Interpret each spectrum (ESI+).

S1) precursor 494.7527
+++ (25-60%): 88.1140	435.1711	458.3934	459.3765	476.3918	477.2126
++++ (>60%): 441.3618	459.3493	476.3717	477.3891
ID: Unknown. Retention time: 1.7 min.

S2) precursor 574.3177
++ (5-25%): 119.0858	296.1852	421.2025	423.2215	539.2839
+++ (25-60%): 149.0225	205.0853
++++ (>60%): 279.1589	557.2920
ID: Precursor loses NH3 to 557.2920. Low-mass fragments fit 119.0858 C9H11+. Ranked ion formulas (unconfirmed): C32H48NO6S+ (86% of fragment height). Retention time: 1.7 min.

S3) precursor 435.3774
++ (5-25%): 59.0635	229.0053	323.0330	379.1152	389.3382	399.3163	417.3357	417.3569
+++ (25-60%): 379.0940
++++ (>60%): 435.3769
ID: Ion formula probably C23H51N2O5+. Another ion of the same compound would help confirm this. Retention time: 2.1 min.

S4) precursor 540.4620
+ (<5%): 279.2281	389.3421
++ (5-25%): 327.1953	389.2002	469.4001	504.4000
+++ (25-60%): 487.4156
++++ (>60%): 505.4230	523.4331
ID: Ion formula probably C32H62NO5+. Retention time: 2.2 min.
Annotated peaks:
- m/z 487.4156 C32H55O3+ (2 H2O + NH3 lost)
- m/z 505.4230 C32H57O4+ (H2O + NH3 lost)
- m/z 523.4331 C32H59O5+ (NH3 lost)

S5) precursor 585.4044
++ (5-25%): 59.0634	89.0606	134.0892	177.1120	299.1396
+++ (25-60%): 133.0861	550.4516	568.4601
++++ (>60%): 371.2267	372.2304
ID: Low-mass fragments fit 133.0861 C6H13O3+, 89.0606 C4H9O2+. Possible markers: 133.0861 (polyethylene glycol unit), 89.0606 (polyethylene glycol unit). Retention time: 2.3 min.

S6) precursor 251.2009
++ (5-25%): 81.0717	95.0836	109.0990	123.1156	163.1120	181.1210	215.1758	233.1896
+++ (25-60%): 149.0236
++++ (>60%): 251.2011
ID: Ion formula probably C16H27O2+. This scan alone may not settle the call. Retention time: 2.3 min.

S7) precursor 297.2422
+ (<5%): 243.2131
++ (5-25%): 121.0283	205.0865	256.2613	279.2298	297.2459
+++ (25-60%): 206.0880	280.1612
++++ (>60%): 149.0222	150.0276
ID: Ion formula probably C18H33O3+. Another ion of the same compound would help confirm this. Much of the strong signal is not assigned to this ion. Retention time: 2.4 min.

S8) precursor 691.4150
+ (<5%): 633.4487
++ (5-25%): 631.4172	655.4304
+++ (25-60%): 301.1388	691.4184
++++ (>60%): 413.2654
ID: Ion C40H60NaO8+, likely [M+Na]+ of C40H60O8; structure open. Retention time: 2.4 min.
Annotated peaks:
- m/z 413.2654 C24H38NaO4+
- m/z 691.4184 C40H60NaO8+ precursor

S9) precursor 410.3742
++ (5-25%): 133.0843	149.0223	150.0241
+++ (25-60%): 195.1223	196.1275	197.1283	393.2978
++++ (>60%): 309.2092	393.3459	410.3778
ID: Ion formula probably C22H50NO5+. The selected precursor is its M+2 isotope peak. Retention time: 2.6 min.

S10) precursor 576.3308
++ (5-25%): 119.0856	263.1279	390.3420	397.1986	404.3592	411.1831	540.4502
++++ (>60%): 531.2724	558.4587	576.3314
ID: Precursor loses C2H7N to 531.2724. Low-mass fragments fit 119.0856 C9H11+. Retention time: 2.7 min.

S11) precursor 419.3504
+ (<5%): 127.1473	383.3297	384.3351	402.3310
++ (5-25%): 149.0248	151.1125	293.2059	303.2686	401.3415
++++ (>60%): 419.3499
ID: The ion is C27H47O3+. Retention time: 2.8 min.

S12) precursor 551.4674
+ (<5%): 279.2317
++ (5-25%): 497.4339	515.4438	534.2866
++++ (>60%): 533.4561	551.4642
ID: Ion formula probably C34H63O5+. Retention time: 2.8 min.
Possible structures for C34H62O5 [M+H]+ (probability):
- 0.10 CCC(C)CC(C)CC(C)C(=O)C=C(O)C(C)CC(C)CC=CC(C)C(O)C(C)C(O)CC1CCC(C)(C)O1
- 0.03 CCCCCCCCCCCC(O)C1CCC(C(O)CCCCCCCCCCCCC2=CC(C)OC2=O)O1 (in silico)
- 0.87 other
Annotated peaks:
- m/z 279.2317 C18H31O2+
- m/z 497.4339 C34H57O2+ (3 H2O lost)
- m/z 515.4438 C34H59O3+ (2 H2O lost)
- m/z 533.4561 C34H61O4+ (H2O lost)
- m/z 551.4642 C34H63O5+ precursor

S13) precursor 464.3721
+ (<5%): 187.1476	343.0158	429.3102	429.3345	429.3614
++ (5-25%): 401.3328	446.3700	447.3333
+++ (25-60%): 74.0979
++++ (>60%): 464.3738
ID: Ion formula probably C28H50NO4+. This scan alone may not settle the call. Retention time: 2.8 min.

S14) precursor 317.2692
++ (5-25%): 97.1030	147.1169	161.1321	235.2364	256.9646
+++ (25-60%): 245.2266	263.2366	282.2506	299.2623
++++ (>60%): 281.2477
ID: [M+H]+ of C18H36O4; a weak lead is 9,10-Dihydroxystearic acid, CCCCCCCCC(O)C(O)CCCCCCCC(=O)O or something close to it. Retention time: 2.9 min.
Possible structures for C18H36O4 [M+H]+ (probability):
- 0.31 9,10-Dihydroxystearic acid, CCCCCCCCC(O)C(O)CCCCCCCC(=O)O
- 0.04 10,11-dihydroxy stearic acid, CCCCCCCC(O)C(O)CCCCCCCCC(=O)O
- 0.65 other
Annotated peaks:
- m/z 147.1169 C11H15+
- m/z 161.1321 C12H17+
- m/z 245.2266 C18H29+ (H8O4 lost)
- m/z 263.2366 C18H31O+ (3 H2O lost)
- m/z 281.2477 C18H33O2+ (2 H2O lost)

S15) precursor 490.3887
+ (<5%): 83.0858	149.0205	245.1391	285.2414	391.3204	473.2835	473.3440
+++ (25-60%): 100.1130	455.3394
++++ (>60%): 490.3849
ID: Ranked ion formulas (unconfirmed): C30H52NO4+ (52% of fragment height). The first would be C30H51NO4 as [M+H]+. If C30H52NO4+: assigned ions: 391.3204 C25H43O3+, 285.2414 C17H33O3+, 100.1130 C6H14N+, 83.0858 C6H11+. Retention time: 2.9 min.

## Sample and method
Sample origin: Homo sapiens
Run details: neuropathy: absent; material: plasma; method: reversed-phase LC-MS positive mode QTOF; clinical group: diabetic
Dataset: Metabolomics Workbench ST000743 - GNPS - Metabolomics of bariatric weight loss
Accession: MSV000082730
